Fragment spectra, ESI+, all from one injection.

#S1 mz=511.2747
strong (>30%): 267.1327 [C11H20N2NaO4+] 250.1062 [C11H17NNaO4+]
medium (5-30%): 268.1353 223.1430 [C10H20N2NaO2+] 251.1095
weak (<5%): 273.1300 190.0796
What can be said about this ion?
Ion formula probably C22H40N4NaO8+. Retention time: 314 s.

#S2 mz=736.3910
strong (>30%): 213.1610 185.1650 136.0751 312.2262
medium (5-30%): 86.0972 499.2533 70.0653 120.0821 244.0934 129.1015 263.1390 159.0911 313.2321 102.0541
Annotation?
Low-mass fragments fit 120.0821 C8H10N+, 86.0972 C5H12N+, 70.0653 C4H8N+. Commonly read as 120.0821 (phenylalanine immonium), 86.0972 (leucine or isoleucine immonium), 70.0653 (proline immonium), though other structures fit. Retention time: 284 s.

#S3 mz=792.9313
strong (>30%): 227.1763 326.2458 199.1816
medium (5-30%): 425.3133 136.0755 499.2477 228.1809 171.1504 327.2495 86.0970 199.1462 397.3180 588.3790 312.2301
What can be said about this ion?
Low-mass fragments fit 171.1504 C9H19N2O+, 86.0970 C5H12N+. Retention time: 297 s.

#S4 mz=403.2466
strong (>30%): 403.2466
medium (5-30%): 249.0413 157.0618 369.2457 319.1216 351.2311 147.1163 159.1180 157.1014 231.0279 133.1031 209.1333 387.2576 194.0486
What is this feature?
Low-mass fragments fit 159.1180 C12H15+, 157.1014 C12H13+. Retention time: 309 s.

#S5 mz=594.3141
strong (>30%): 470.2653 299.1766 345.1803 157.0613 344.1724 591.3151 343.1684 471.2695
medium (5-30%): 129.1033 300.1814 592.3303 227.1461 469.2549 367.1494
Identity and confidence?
Low-mass fragments fit 129.1033 C6H13N2O+. Retention time: 305 s.

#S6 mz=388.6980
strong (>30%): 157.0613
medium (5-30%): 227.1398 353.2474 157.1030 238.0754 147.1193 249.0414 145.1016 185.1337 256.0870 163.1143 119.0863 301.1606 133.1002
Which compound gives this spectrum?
Low-mass fragments fit 145.1016 C11H13+, 119.0863 C9H11+. Retention time: 304 s.

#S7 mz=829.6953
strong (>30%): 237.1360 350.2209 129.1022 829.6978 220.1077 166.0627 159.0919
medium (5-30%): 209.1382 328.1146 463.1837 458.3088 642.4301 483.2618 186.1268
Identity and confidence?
Low-mass fragments fit 159.0919 C10H11N2+. Commonly read as 159.0919 (tryptophan immonium), though other structures fit. Retention time: 287 s.

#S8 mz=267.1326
strong (>30%): 157.0621 97.0288 [C5H5O2+]
medium (5-30%): 114.0545 [C5H8NO2+] 129.0663 [C5H9N2O2+] 250.1071 267.1308 [precursor]
weak (<5%): 227.1394 [C11H19N2O3+] 98.9884 83.0235 135.0096 249.0404 158.0668
What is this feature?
Tentatively 2-(carbamoylcarbamoyl)-2-ethyl-3-methylhexanoic acid, CCCC(C)C(CC)(C(=O)O)C(=O)NC(N)=O (C11H20N2O4, [M+Na]+). Likely class: Carboxylic acids and derivatives. Another ion of the same compound would help confirm this. Retention time: 312 s.

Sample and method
Organism: Rattus norvegicus
Instrument: impact
Study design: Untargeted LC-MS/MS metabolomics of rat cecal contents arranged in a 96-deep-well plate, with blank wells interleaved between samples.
Sample metadata: material: cecal content; method: C18 reversed-phase UHPLC, positive mode, Bruker maXis Impact
